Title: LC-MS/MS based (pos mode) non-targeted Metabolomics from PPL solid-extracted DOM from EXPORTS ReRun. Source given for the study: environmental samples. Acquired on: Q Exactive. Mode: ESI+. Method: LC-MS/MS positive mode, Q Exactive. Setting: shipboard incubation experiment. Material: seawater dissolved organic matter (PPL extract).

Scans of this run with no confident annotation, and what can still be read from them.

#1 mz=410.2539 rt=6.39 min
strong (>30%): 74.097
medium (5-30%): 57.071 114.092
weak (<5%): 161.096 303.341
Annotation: Assigned ions: 114.092 C6H12NO+, 74.097 C4H12N+, 57.071 C4H9+. Best ion formula, uncertain: C22H36NO6+.
Possible structures for C22H35NO6 [M+H]+ (probability): CCCCNC(=O)C1OC2OC3(CCCCC3)OC2C2OC3(CCCCC3)OC12, p=0.25; something else, p=0.75

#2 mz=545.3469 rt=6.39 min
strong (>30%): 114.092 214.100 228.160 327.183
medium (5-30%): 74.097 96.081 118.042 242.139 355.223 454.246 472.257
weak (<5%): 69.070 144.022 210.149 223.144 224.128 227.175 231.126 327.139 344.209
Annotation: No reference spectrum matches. No confident formula. Low-mass fragments fit 114.092 C6H12NO+, 96.081 C6H10N+.

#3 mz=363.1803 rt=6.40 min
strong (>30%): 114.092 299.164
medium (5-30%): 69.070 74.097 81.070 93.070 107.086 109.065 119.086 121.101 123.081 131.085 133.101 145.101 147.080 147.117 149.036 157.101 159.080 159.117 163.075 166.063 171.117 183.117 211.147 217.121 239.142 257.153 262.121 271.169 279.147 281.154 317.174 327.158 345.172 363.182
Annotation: Fragment formulas: 345.172 C20H25O5+, 157.101 C12H13+. Ion C20H27O6+, likely [M+H]+ of C20H26O6; structure open.
